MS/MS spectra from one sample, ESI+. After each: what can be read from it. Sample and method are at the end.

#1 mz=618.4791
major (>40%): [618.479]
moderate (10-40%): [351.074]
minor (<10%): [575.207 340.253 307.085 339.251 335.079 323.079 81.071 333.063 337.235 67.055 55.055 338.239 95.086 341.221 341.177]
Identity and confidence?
By mass alone: 81.071 C6H9+, 55.055 C4H7+. tR 893 s.

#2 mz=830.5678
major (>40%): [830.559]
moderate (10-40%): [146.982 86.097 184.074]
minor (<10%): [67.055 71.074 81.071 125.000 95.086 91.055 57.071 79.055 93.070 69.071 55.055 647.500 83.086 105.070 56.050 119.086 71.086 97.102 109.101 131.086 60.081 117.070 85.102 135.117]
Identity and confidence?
By mass alone: 119.086 C9H11+, 105.070 C8H9+, 95.086 C7H11+, 93.070 C7H9+, 91.055 C7H7+, 86.097 C5H12N+. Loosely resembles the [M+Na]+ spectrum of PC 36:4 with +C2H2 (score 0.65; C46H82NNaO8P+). tR 928 s.

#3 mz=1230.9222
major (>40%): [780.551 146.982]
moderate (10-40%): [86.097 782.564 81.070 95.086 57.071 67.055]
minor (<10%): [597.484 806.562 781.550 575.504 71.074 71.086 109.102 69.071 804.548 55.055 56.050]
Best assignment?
By mass alone: 95.086 C7H11+, 86.097 C5H12N+, 81.070 C6H9+. tR 886 s.

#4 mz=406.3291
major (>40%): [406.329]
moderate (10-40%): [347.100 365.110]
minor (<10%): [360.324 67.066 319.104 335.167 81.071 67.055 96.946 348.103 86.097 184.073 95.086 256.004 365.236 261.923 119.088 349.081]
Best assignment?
By mass alone: 95.086 C7H11+, 86.097 C5H12N+. tR 888 s.

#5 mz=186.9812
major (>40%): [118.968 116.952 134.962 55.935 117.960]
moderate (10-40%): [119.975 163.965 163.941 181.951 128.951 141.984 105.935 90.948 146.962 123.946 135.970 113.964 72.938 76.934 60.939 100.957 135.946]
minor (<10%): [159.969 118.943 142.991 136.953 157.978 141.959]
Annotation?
Reads as inorganic or metal-containing ion. tR 937 s.

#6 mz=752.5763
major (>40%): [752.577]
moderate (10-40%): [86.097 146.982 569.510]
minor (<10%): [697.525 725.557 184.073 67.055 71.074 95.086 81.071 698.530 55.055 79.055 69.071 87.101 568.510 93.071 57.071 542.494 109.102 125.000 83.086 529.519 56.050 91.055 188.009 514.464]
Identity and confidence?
By mass alone: 109.102 C8H13+, 95.086 C7H11+, 91.055 C7H7+, 86.097 C5H12N+, 81.071 C6H9+, 79.055 C6H7+, 69.071 C5H9+. tR 928 s.

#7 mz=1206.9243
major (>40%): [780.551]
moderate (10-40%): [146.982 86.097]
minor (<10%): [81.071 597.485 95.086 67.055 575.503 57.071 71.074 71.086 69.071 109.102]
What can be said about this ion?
By mass alone: 95.086 C7H11+, 86.097 C5H12N+, 81.071 C6H9+. tR 897 s.

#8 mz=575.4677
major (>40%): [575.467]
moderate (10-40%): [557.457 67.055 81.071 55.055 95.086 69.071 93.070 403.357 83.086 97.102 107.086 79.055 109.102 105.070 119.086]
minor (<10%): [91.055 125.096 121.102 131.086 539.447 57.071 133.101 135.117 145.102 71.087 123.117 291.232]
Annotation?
Best ion formula, uncertain: C36H63O5+. tR 916 s.
Annotated peaks: 55.055 = C4H7+ | 57.071 = C4H9+ | 67.055 = C5H7+ | 69.071 = C5H9+ | 71.087 = C5H11+ | 79.055 = C6H7+ | 81.071 = C6H9+ | 83.086 = C6H11+ | 91.055 = C7H7+ | 93.070 = C7H9+ | 95.086 = C7H11+ | 97.102 = C7H13+ | 105.070 = C8H9+ | 107.086 = C8H11+ | 109.102 = C8H13+ | 119.086 = C9H11+ | 121.102 = C9H13+ | 123.117 = C9H15+ | 125.096 = C8H13O+ | 131.086 = C10H11+ | 133.101 = C10H13+ | 135.117 = C10H15+ | 145.102 = C11H13+ | 291.232 = C19H31O2+ | 403.357 = C27H47O2+ | 539.447 = C36H59O3+ (2 H2O lost) | 557.457 = C36H61O4+ (H2O lost) | 575.467 = C36H63O5+ (precursor)

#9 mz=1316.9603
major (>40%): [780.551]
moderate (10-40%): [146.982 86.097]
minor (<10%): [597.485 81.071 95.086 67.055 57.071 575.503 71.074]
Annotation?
By mass alone: 95.086 C7H11+, 86.097 C5H12N+, 81.071 C6H9+. tR 884 s.

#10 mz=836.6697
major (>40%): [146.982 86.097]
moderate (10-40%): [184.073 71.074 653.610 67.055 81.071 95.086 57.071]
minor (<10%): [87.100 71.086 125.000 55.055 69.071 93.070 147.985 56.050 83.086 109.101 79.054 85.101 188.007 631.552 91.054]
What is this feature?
Tentatively the lipid SM 42:2;O2 (C47H93N2O6P, [M+Na]+). The selected precursor is its M+1 isotope peak. tR 876 s.

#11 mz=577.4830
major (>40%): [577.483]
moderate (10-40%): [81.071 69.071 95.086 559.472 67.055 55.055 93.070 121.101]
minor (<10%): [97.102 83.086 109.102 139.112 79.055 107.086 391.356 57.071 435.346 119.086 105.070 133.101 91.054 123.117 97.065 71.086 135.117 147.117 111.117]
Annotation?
Tentatively the lipid FA 36:3;O4 (C36H66O6, [M+H-H2O]+). tR 910 s.
Annotated peaks: 55.055 = C4H7+ | 57.071 = C4H9+ | 67.055 = C5H7+ | 69.071 = C5H9+ | 71.086 = C5H11+ | 79.055 = C6H7+ | 81.071 = C6H9+ | 83.086 = C6H11+ | 91.054 = C7H7+ | 93.070 = C7H9+ | 95.086 = C7H11+ | 97.065 = C6H9O+ | 97.102 = C7H13+ | 105.070 = C8H9+ | 107.086 = C8H11+ | 109.102 = C8H13+ | 111.117 = C8H15+ | 119.086 = C9H11+ | 121.101 = C9H13+ | 123.117 = C9H15+ | 133.101 = C10H13+ | 135.117 = C10H15+ | 139.112 = C9H15O+ | 147.117 = C11H15+ | 435.346 = C27H47O4+ | 559.472 = C36H63O4+ (H2O lost) | 577.483 = C36H65O5+ (precursor)

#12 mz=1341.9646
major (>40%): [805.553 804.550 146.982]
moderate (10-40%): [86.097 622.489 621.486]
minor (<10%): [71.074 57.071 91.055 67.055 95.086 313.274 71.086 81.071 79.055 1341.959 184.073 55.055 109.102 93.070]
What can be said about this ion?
By mass alone: 95.086 C7H11+, 91.055 C7H7+, 86.097 C5H12N+, 81.071 C6H9+. tR 885 s.

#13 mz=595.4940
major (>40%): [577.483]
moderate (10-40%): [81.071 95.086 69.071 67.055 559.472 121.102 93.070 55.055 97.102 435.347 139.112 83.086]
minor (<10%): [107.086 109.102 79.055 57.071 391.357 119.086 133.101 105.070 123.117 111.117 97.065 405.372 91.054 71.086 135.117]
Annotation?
C36H67O6+; most likely C36H66O6 as [M+H]+. No structure assigned. tR 895 s.
Annotated peaks: 55.055 = C4H7+ | 57.071 = C4H9+ | 67.055 = C5H7+ | 69.071 = C5H9+ | 71.086 = C5H11+ | 79.055 = C6H7+ | 81.071 = C6H9+ | 83.086 = C6H11+ | 91.054 = C7H7+ | 93.070 = C7H9+ | 95.086 = C7H11+ | 97.065 = C6H9O+ | 97.102 = C7H13+ | 105.070 = C8H9+ | 107.086 = C8H11+ | 109.102 = C8H13+ | 111.117 = C8H15+ | 119.086 = C9H11+ | 121.102 = C9H13+ | 123.117 = C9H15+ | 133.101 = C10H13+ | 135.117 = C10H15+ | 139.112 = C9H15O+ | 391.357 = C26H47O2+ | 405.372 = C27H49O2+ | 435.347 = C27H47O4+ | 559.472 = C36H63O4+ (2 H2O lost) | 577.483 = C36H65O5+ (H2O lost)

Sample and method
Organism: Homo sapiens
Study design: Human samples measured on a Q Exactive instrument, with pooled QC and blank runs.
Method: Q Exactive
Study: data grenoble-08-06-2020-blabla
